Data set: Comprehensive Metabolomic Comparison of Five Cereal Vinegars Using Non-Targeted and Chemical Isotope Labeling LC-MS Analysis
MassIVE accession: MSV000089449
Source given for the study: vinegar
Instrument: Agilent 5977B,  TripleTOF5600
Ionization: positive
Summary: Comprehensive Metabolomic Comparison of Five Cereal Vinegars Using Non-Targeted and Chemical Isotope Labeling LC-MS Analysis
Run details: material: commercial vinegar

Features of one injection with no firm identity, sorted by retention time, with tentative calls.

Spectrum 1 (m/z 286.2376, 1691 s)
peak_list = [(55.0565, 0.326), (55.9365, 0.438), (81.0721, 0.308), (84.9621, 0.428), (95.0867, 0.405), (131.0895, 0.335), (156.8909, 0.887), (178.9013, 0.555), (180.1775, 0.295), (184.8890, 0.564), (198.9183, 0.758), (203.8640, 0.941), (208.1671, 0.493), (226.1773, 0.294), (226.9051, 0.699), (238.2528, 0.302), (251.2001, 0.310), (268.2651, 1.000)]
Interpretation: Ion formula probably C16H32NO3+. Some main peaks are unassigned, so the spectrum may be mixed.

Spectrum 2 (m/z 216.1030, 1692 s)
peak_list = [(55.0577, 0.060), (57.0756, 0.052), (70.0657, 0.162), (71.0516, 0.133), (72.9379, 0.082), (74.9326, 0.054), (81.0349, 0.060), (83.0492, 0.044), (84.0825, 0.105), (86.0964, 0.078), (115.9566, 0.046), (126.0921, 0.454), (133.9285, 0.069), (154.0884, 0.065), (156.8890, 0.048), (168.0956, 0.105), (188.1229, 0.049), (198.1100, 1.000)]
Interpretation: Low-mass fragments fit 70.0657 C4H8N+.

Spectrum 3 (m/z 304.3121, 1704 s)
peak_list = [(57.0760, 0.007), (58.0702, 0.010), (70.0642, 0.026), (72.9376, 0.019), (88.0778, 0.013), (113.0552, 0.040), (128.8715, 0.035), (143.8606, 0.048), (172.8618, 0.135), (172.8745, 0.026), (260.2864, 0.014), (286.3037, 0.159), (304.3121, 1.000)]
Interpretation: Mass differences fit H2O to 286.3037. Low-mass fragments fit 70.0642 C4H8N+.

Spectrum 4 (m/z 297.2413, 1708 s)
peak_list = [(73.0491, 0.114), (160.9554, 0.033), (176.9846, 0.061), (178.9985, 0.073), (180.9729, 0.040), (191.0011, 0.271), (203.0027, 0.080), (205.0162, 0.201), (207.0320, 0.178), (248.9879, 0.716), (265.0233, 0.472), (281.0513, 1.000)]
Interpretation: Reads as siloxane background ion. Confidence 0.95.

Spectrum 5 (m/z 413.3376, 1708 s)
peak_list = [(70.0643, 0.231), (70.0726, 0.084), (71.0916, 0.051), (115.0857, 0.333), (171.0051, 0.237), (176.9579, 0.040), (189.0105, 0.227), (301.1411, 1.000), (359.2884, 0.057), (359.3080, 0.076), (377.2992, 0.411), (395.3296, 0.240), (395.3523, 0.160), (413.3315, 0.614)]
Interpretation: Mass differences fit H2O to 395.3296. Low-mass fragments fit 115.0857 C5H11N2O+, 70.0643 C4H8N+.

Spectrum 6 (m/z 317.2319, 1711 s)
peak_list = [(53.0434, 0.058), (55.0598, 0.098), (81.0680, 0.143), (88.0337, 0.075), (199.1332, 1.000, "C11H19O3+"), (202.8940, 0.113), (230.8857, 0.121), (234.8787, 0.041)]
Interpretation: Ion formula probably C17H33O5+. Confidence 0.52.
Chance of each structure for C17H32O5 [M+H]+: CC(C)OC(=O)CCCCCCCCCC(=O)OC(C)CO (in silico): 0.05 | CCC1OC(OCCCCCCO)C(C)C(OC(C)=O)C1C: 0.05 | CC(=O)OCC1OC(OCCCCCCO)C(C)C(C)C1C: 0.03 | not listed: 0.87

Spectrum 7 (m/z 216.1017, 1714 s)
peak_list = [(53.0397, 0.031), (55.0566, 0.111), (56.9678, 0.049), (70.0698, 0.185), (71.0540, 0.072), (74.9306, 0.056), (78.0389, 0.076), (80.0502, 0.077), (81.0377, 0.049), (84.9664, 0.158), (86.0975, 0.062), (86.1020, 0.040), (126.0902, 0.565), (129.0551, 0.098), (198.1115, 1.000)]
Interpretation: Low-mass fragments fit 86.0975 C5H12N+, 80.0502 C5H6N+.

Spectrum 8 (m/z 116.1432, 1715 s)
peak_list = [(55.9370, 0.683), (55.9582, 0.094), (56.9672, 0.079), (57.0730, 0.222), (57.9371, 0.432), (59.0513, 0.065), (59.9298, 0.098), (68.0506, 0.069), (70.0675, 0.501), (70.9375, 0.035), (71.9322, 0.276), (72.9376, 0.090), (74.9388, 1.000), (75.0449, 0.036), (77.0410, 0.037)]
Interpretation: Ion formula probably C7H18N+. Some main peaks are unassigned, so the spectrum may be mixed.

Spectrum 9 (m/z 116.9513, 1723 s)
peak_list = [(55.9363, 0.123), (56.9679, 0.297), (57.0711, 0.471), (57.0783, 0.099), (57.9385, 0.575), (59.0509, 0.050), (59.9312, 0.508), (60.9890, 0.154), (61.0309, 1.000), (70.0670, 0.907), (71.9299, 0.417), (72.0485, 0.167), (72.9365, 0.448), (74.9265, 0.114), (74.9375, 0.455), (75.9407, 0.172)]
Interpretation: Mass differences fit CH3NO to 71.9299.

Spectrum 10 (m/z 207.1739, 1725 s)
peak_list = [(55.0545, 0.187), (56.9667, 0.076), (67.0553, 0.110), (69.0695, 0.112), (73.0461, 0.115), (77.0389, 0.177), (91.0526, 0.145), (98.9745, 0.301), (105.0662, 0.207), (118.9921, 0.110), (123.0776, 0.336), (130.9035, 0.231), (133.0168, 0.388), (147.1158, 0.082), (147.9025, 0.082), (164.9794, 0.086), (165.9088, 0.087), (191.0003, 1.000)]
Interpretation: Ion formula probably C14H23O+. Some main peaks are unassigned, so the spectrum may be mixed.

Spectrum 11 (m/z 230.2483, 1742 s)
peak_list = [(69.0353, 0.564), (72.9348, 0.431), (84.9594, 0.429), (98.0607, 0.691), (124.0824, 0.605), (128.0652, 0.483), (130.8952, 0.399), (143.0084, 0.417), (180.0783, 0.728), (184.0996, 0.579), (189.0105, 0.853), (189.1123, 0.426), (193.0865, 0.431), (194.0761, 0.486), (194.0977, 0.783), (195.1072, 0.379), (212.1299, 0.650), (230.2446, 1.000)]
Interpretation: Unassigned.

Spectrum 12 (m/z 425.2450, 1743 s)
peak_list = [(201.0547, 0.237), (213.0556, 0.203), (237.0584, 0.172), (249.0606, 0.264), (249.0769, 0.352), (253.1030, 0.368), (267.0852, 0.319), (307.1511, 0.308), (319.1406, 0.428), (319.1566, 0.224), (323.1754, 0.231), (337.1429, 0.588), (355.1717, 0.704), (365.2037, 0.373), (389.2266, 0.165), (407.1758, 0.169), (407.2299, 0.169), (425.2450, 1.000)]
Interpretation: Mass differences fit 2 H2O to 389.2266.

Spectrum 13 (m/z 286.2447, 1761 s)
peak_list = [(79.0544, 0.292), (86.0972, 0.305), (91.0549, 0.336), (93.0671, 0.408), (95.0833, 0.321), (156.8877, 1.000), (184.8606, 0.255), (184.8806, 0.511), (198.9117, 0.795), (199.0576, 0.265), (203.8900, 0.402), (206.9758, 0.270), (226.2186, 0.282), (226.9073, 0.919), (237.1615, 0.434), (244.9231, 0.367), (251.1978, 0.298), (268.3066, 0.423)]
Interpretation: Low-mass fragments fit 86.0972 C5H12N+, 79.0544 C6H7+.

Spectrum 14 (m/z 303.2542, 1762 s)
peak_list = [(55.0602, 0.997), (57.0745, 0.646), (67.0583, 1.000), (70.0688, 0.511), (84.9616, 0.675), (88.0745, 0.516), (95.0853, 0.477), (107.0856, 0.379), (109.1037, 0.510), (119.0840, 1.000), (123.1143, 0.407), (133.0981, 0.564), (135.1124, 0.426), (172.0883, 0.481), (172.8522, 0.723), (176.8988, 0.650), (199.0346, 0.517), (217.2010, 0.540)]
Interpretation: Ion formula probably C17H35O4+. This scan alone may not settle the call.

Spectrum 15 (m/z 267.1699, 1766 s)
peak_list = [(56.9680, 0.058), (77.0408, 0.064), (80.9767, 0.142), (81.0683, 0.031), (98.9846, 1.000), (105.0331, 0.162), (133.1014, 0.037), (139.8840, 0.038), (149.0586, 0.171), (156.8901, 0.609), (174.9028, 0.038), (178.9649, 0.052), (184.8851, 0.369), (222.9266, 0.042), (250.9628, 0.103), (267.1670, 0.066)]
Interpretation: Ion formula C12H28O4P+; adduct and structure open. This scan alone may not settle the call. Some main peaks are unassigned, so the spectrum may be mixed.
